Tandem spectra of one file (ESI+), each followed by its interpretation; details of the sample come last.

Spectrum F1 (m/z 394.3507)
57.0697,25 <C4H9+>
59.0489,35 <C3H7O+>
71.0853,21 <C5H11+>
74.0962,20
85.1010,15 <C6H13+>
87.0438,91 <C4H7O2+>
89.0594,53
101.0594,10 <C5H9O2+>
133.0855,28
142.0472,8
195.1221,36 <C8H19O5+ (C13H29N lost)>
199.1689,19 <C12H23O2+ (C9H25NO3 lost)>
227.1999,100
228.2037,10
320.1890,7
332.1894,25
364.1790,11
376.2451,18
-> Best ion formula, uncertain: C21H48NO5+. It comes off at 9.9 min.

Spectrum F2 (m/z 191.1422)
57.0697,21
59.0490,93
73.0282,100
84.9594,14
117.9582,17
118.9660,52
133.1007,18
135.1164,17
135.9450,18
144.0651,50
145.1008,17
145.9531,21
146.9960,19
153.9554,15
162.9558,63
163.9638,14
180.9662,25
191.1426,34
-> Best ion formula, uncertain: C13H19O+. Much of the strong signal is not assigned to this ion. It comes off at 9.8 min.

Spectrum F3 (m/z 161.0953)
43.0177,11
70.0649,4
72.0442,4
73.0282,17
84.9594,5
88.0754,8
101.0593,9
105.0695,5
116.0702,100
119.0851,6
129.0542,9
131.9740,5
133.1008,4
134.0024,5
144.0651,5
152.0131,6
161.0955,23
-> The ion is C11H13O+. Another ion of the same compound would help confirm this. Much of the strong signal is not assigned to this ion. It comes off at 9.8 min.

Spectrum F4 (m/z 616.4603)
73.0282,27 <C3H5O2+>
73.0645,9 <C4H9O+>
80.0541,10
85.0645,13 <C5H9O+>
87.0438,31 <C4H7O2+>
87.0619,10
89.0594,100 <C4H9O2+>
99.0801,29 <C6H11O+>
101.0594,14 <C5H9O2+>
102.0671,13
103.0751,9 <C5H11O2+>
117.0906,26 <C6H13O2+>
124.0802,9
133.0855,58
143.1062,9 <C8H15O2+>
147.1012,9 <C7H15O3+>
157.1220,13 <C9H17O2+>
177.1116,15 <C8H17O4+>
-> Likely formula C30H62O11 ([M+NH4]+, ion C30H66NO11+). It comes off at 9.9 min.

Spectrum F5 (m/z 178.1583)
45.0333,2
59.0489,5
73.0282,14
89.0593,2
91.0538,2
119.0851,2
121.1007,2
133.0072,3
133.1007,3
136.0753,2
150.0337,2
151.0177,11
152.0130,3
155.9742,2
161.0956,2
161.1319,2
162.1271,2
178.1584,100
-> Likely formula C12H19N ([M+H]+, ion C12H20N+). It comes off at 9.9 min.

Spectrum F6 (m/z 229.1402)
55.0540,5 <C4H7+ (C6H15NaO4 lost)>
57.0697,9 <C4H9+ (C6H13NaO4 lost)>
69.0696,7 <C5H9+ (C5H13NaO4 lost)>
71.0489,5 <C4H7O+ (C6H15NaO3 lost)>
71.0853,6 <C5H11+ (C5H11NaO4 lost)>
81.0696,9 <C6H9+ (C4H13NaO4 lost)>
83.0852,12 <C6H11+ (C4H11NaO4 lost)>
95.0851,20 <C7H11+ (C3H11NaO4 lost)>
97.1008,9 <C7H13+ (C3H9NaO4 lost)>
100.1117,21
101.1150,18
109.1007,16 <C8H13+ (C2H9NaO4 lost)>
133.1007,6
144.0441,5
175.1477,13
193.1577,7
210.1682,11
229.1404,100 <C10H22NaO4+ (precursor)>
-> Likely formula C10H22O4 ([M+Na]+, ion C10H22NaO4+). Another ion of the same compound would help confirm this. It comes off at 10.0 min.

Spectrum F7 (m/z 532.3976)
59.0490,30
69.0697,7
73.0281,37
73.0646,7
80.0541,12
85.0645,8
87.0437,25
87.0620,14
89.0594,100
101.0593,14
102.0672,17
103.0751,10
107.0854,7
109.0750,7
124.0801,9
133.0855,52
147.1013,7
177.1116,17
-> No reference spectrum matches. No formula scored well. By mass alone: 147.1013 C7H15O3+, 107.0854 C8H11+, 103.0751 C5H11O2+, 101.0593 C5H9O2+, 89.0594 C4H9O2+, 87.0437 C4H7O2+, 85.0645 C5H9O+, 73.0646 C4H9O+, 73.0281 C3H5O2+, 69.0697 C5H9+, 59.0490 C3H7O+. Often a marker: 89.0594 (polyethylene glycol unit); isomers are possible. It comes off at 9.9 min.

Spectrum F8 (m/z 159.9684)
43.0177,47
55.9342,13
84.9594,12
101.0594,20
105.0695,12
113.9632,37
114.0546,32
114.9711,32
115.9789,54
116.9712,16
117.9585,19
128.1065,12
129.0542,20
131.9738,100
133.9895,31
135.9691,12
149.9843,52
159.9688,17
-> Probably not a sample metabolite as such: iron adduct ion, FeC3H6NO3+. It comes off at 9.8 min.

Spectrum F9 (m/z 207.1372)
57.0333,5 <C3H5O+ (C10H14O lost)>
59.0489,22 <C3H7O+ (C10H12O lost)>
73.0645,100 <C4H9O+ (C9H10O lost)>
130.9660,24
131.1063,3
131.9500,12
149.9605,4
207.1373,6 <C13H19O2+ (precursor)>
-> Best ion formula, uncertain: C13H19O2+. It comes off at 10.0 min.

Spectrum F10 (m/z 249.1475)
57.0698,19 <C4H9+ (C11H12O3 lost)>
59.0490,79 <C3H7O+ (C12H14O2 lost)>
81.0696,31 <C6H9+ (C9H12O3 lost)>
97.0644,15 <C6H9O+ (C9H12O2 lost)>
101.0593,23 <C5H9O2+ (C10H12O lost)>
115.0750,44 <C6H11O2+ (C9H10O lost)>
144.9942,19
161.0957,75 <C11H13O+ (C4H8O2 lost)>
176.9716,21
189.1267,22 <C13H17O+ (C2H4O2 lost)>
193.1217,40 <C12H17O2+ (C3H4O lost)>
203.0359,16
203.1426,16 <C14H19O+ (CH2O2 lost)>
221.0465,100
225.8853,21
226.9223,88
231.1373,33 <C15H19O2+ (H2O lost)>
249.1466,50 <C15H21O3+ (precursor)>
-> Likely formula C15H20O3 ([M+H]+, ion C15H21O3+). It comes off at 10.0 min.

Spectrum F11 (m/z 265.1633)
57.0697,6 <C4H9+>
59.0490,11 <C3H7O+>
71.0489,6 <C4H7O+ (C8H18O5 lost)>
73.0282,100 <C3H5O2+ (C9H20O4 lost)>
81.0696,6 <C6H9+ (C6H16O6 lost)>
87.0437,8 <C4H7O2+ (C8H18O4 lost)>
89.0594,65 <C4H9O2+ (C8H16O4 lost)>
95.0852,7 <C7H11+ (C5H14O6 lost)>
98.9838,34
109.1008,7 <C8H13+ (C4H12O6 lost)>
125.0956,7 <C8H13O+ (C4H12O5 lost)>
133.0855,30
133.1006,7
189.1275,6
195.1222,21 <C8H19O5+ (C4H6O lost)>
207.1377,7
231.1374,8
249.1474,10
-> Likely formula C12H24O6 ([M+H]+, ion C12H25O6+). It comes off at 9.9 min.

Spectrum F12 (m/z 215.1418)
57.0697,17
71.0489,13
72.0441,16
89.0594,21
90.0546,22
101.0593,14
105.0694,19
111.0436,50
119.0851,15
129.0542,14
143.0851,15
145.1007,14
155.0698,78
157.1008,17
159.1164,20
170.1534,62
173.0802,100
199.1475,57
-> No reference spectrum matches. No formula scored well. By mass alone: 159.1164 C12H15+, 157.1008 C12H13+, 145.1007 C11H13+, 143.0851 C11H11+, 119.0851 C9H11+, 105.0694 C8H9+, 71.0489 C4H7O+, 57.0697 C4H9+. It comes off at 10.0 min.

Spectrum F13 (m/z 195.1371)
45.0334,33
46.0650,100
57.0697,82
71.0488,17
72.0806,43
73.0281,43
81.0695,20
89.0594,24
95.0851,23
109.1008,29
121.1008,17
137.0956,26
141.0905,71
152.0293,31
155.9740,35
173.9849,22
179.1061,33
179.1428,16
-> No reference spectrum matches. No formula scored well. By mass alone: 141.0905 C8H13O2+, 137.0956 C9H13O+, 121.1008 C9H13+, 109.1008 C8H13+, 95.0851 C7H11+, 89.0594 C4H9O2+, 81.0695 C6H9+, 73.0281 C3H5O2+, 72.0806 C4H10N+, 71.0488 C4H7O+, 57.0697 C4H9+, 46.0650 C2H8N+, 45.0334 C2H5O+. Often a marker: 89.0594 (polyethylene glycol unit); isomers are possible. It comes off at 9.9 min.

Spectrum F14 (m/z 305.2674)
57.0697,85 <C4H9+>
69.0696,19 <C5H9+>
71.0853,71 <C5H11+>
85.1009,48 <C6H13+>
87.0437,31 <C4H7O2+>
89.0594,87
107.0700,18 <C4H11O3+ (C13H26O lost)>
111.1165,51 <C8H15+ (C9H22O4 lost)>
133.0856,16
151.0960,27 <C6H15O4+ (C11H22 lost)>
199.1686,33
208.0023,26
227.2000,22 <C14H27O2+ (C3H10O2 lost)>
230.0591,32
235.8693,17
253.8799,100
267.9746,15
276.8961,14
-> Likely formula C17H36O4 ([M+H]+, ion C17H37O4+). Class: Organooxygen compounds. It comes off at 9.9 min.
Possible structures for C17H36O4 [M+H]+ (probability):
2-[2-(2-undecoxyethoxy)ethoxy]ethanol, CCCCCCCCCCCOCCOCCOCCO (0.16)
something else (0.84)

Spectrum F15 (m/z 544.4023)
59.0489,43 <C3H7O+>
73.0281,33 <C3H5O2+>
75.0438,9 <C3H7O2+>
80.0542,10
85.0644,9 <C5H9O+>
87.0437,28 <C4H7O2+>
89.0593,100 <C4H9O2+>
102.0671,13
103.0749,10 <C5H11O2+>
109.0749,9
115.0749,13 <C6H11O2+>
117.0905,11 <C6H13O2+>
124.0802,11
133.0854,72
147.1010,9 <C7H15O3+>
173.1165,15 <C9H17O3+>
177.1114,14 <C8H17O4+>
191.1272,10 <C9H19O4+>
-> Best ion formula, uncertain: C26H58NO10+. This spectrum alone may not be enough to confirm it. It comes off at 9.9 min.

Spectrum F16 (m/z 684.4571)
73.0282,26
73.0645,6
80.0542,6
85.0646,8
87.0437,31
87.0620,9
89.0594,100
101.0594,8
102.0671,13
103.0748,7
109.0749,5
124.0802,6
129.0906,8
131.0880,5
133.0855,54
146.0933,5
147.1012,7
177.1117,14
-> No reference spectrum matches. Candidate ion formulas, none certain: C37H67NO8P+ (79% of fragment height). The first would be C37H66NO8P as [M+H]+. If C37H67NO8P+: assigned ions: 147.1012 C7H15O3+, 129.0906 C7H13O2+, 103.0748 C5H11O2+, 101.0594 C5H9O2+, 87.0437 C4H7O2+, 85.0646 C5H9O+, 73.0645 C4H9O+, 73.0282 C3H5O2+. It comes off at 9.8 min.

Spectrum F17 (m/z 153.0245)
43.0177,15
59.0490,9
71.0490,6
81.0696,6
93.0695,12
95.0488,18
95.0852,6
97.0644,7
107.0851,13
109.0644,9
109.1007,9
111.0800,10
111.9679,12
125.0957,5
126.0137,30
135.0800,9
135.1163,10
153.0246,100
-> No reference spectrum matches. No formula scored well. Precursor loses HCN to 126.0137. It comes off at 10.0 min.

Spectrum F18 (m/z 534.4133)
59.0490,27 <C3H7O+>
69.0697,10 <C5H9+>
73.0282,43 <C3H5O2+>
80.0542,9
81.0696,9 <C6H9+>
85.0646,12 <C5H9O+>
87.0437,28 <C4H7O2+>
87.0620,17
89.0594,100
95.0853,7 <C7H11+>
101.0593,10 <C5H9O2+>
102.0672,11
103.0751,10 <C5H11O2+>
109.1009,9 <C8H13+>
124.0802,16
129.0909,9 <C7H13O2+>
133.0855,64
177.1116,15
-> Best ion formula, uncertain: C32H56NO5+. It comes off at 9.9 min.

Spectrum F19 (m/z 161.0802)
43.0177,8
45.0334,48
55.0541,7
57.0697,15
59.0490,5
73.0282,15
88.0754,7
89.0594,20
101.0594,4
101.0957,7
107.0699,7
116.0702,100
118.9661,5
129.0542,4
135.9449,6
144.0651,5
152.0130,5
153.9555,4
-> Likely formula C7H12O4 ([M+H]+, ion C7H13O4+). It comes off at 10.0 min.

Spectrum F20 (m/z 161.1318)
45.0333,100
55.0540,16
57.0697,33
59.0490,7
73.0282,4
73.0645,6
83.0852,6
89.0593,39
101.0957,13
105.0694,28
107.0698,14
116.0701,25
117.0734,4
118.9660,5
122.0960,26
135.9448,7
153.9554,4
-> Best ion formula, uncertain: C12H17+. Another ion of the same compound would help confirm this. Much of the strong signal is not assigned to this ion. It comes off at 9.9 min.

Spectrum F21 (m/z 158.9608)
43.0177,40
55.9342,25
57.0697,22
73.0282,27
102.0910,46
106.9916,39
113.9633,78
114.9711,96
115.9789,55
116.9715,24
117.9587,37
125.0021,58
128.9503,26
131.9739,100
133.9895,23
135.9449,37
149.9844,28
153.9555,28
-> Probably not a sample metabolite as such: iron adduct ion, FeC3H5NO3+. It comes off at 9.8 min.

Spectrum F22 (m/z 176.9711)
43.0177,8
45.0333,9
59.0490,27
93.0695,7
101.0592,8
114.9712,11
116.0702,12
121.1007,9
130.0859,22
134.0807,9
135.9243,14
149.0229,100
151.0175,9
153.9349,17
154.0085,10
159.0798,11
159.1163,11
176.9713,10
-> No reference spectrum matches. No formula scored well. It comes off at 9.8 min.

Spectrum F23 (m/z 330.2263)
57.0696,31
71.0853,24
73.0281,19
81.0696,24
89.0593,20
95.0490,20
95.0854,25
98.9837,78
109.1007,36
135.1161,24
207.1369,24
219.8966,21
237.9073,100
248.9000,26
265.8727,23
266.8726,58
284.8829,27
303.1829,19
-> Best ion formula, uncertain: C17H32NO5+. Much of the strong signal is not assigned to this ion. It comes off at 10.0 min.

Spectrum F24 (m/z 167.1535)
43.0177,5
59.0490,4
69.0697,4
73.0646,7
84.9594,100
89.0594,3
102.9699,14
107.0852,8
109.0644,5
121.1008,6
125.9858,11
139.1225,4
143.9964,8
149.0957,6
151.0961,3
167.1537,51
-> Best ion formula, uncertain: C10H19N2+. This spectrum alone may not be enough to confirm it. Much of the strong signal is not assigned to this ion. It comes off at 9.8 min.

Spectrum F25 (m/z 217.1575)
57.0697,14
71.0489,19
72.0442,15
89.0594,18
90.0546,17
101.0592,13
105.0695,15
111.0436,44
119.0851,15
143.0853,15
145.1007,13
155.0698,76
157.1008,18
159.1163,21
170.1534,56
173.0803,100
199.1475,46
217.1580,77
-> Best ion formula, uncertain: C15H21O+. It comes off at 10.0 min.

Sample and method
Organism: Archangium primigenium
Mass spectrometer: Orbitrap Fusion
Method: Orbitrap Fusion
Study: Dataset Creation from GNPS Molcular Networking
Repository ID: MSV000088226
